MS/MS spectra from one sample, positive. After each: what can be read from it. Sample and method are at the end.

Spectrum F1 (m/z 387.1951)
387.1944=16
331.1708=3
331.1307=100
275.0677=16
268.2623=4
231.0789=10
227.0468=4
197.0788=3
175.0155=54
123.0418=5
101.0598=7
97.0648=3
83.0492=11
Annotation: Low-mass fragments fit 101.0598 C5H9O2+, 83.0492 C5H7O+. No confident formula. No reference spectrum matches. tR 486 s.

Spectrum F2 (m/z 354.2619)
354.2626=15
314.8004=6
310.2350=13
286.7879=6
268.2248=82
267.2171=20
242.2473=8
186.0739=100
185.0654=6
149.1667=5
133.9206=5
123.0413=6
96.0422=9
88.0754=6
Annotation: Low-mass fragments fit 88.0754 C4H10NO+. Ranked ion formulas (unconfirmed): C18H37NNaO4+ (81% of fragment height). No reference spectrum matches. tR 486 s.

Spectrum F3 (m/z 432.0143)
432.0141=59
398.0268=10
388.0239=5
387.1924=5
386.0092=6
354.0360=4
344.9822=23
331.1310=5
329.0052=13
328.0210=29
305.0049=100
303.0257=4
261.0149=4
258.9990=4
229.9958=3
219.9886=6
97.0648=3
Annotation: Mass differences fit H2S to 398.0268. Ranked ion formulas (unconfirmed): C17H10N3O9S+ (89% of fragment height). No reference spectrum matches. tR 487 s.

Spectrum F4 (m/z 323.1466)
323.1469=100 C15H24NaO6+ (precursor)
305.2114=3
277.1423=2 C14H22NaO4+ (CH2O2 lost)
276.2346=2
269.2280=2
265.1049=23 C12H18NaO5+ (C3H6O lost)
249.1110=3
237.1100=6 C11H18NaO4+ (C4H6O2 lost)
235.1314=14 C12H20NaO3+ (C3H4O3 lost)
223.0935=3 C10H16NaO4+
222.0052=2
209.0780=9 C9H14NaO4+
205.0432=2
195.1005=2 C11H15O3+
193.0833=6 C9H14NaO3+
191.0678=2 C9H12NaO3+
190.0323=9
189.9994=2
189.9798=3
180.0475=17
178.0318=3
177.0885=4 C9H14NaO2+
167.0481=2
158.0273=5
144.0114=5
137.0576=2 C6H10NaO2+
137.0057=6
134.1258=2
129.9962=2
123.0802=2 C8H11O+
123.0416=11 C5H8NaO2+
121.0629=2 C6H10NaO+
120.0442=2
111.0801=3 C7H11O+
111.0047=2 C3H4NaO3+
109.1009=2 C8H13+
Annotation: Tentative composition C15H24NaO6+. tR 488 s.

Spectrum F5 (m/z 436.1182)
436.1183=36 C20H26N3O2S3+ (precursor)
295.0571=100 C13H15N2O2S2+
277.0467=4 C13H13N2OS2+
261.0688=4
257.0769=4 C11H17N2OS2+
230.0668=16 C10H16NOS2+
224.0199=11 C10H10NOS2+
222.0044=4 C10H8NOS2+
190.0321=68 C10H8NOS+
173.0709=3
142.0686=20 C7H12NS+
142.0323=7 C6H8NOS+
Annotation: Ion C20H26N3O2S3+, likely [M+H]+ of C20H25N3O2S3; structure open. tR 488 s.
Structure candidates for C20H25N3O2S3 [M+H]+, most likely first: C=CC1(C)CSC(CC(O)C2CSC(C3CSC(c4ccccc4O)=N3)N2)=N1 (in silico) (13%); C=C1CSC(C(C)(C)C(O)C2CSC(C3CSC(c4ccccc4O)=N3)N2)=N1 (in silico) (5%); none of these (82%)

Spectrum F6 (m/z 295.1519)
295.1516=100 C14H24NaO5+ (precursor)
237.1463=3
237.1099=79 C11H18NaO4+ (C3H6O lost)
235.1312=6 C12H20NaO3+ (C2H4O2 lost)
226.9513=5
223.0936=4 C10H16NaO4+ (C4H8O lost)
221.1161=9
209.0788=2
207.0999=5 C10H16NaO3+ (C4H8O2 lost)
195.0990=32 C9H16NaO3+
190.0310=5
181.0833=10 C8H14NaO3+
179.1048=5 C9H16NaO2+
179.0680=31 C8H12NaO3+
178.0321=50
177.0887=4 C9H14NaO2+
176.0198=3
165.0881=3
159.1173=3
158.9644=37
142.0322=3
137.0578=8 C6H10NaO2+
128.0163=7
125.0208=2
123.0803=8 C8H11O+
123.0417=35 C5H8NaO2+
119.0856=3
99.0440=5 C5H7O2+
97.0651=3 C6H9O+
90.9767=80
90.0376=3
Annotation: Tentative composition C14H24NaO5+. tR 489 s.

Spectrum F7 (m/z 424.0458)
424.0457=61 C17H18N3O4S3+ (precursor)
406.0354=11 C17H16N3O3S3+ (H2O lost)
378.0402=9 C16H16N3O2S3+ (CH2O2 lost)
362.0464=9 C16H16N3OS3+ (CH2O3 lost)
360.0282=10 C16H14N3OS3+ (CH2O2 + H2O lost)
307.0211=26 C13H11N2O3S2+
306.0366=4
305.0097=8 C10H13N2O3S3+
304.9842=6
286.9978=72 C10H11N2O2S3+
261.0157=9 C12H9N2OS2+
259.0021=21 C9H11N2OS3+
243.0227=58 C12H7N2O2S+
240.9924=100 C9H9N2S3+
187.9836=23 C6H6NO2S2+
186.9997=11 C6H7N2OS2+
185.9498=5
178.0323=5 C9H8NOS+
168.9891=4
90.0373=13 C3H8NS+
Annotation: Tentative composition C17H18N3O4S3+. Another ion of the same compound would help confirm this. tR 490 s.

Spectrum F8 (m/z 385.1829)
385.1825=45 C17H30NaO8+ (precursor)
330.1967=6
311.1476=18
255.1203=17 C11H20NaO5+
253.1043=7 C11H18NaO5+
237.1092=37 C11H18NaO4+
197.0780=35 C8H14NaO4+
195.0990=12 C9H16NaO3+
193.0840=11 C9H14NaO3+
181.0836=21 C8H14NaO3+
179.0687=9 C8H12NaO3+
177.0884=8 C9H14NaO2+
165.0522=5 C7H10NaO3+
163.0738=5 C8H12NaO2+
153.0517=6 C6H10NaO3+
147.8585=5
139.0731=6 C6H12NaO2+
137.0571=36 C6H10NaO2+
125.0210=6 C4H6NaO3+
123.0807=12 C8H11O+
123.0417=100 C5H8NaO2+
121.0624=13 C6H10NaO+
113.0601=6 C6H9O2+
97.0646=8 C6H9O+
95.0855=7 C7H11+
80.0236=7
Annotation: Tentative composition C17H30NaO8+. tR 491 s.

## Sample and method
Organism: Escherichia coli
MS platform: Q Exactive
Preparation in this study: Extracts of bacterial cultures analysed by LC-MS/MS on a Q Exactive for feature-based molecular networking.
This injection: strain: Nissle
Study: LC-MS viewer Example Data E. coli Nissel
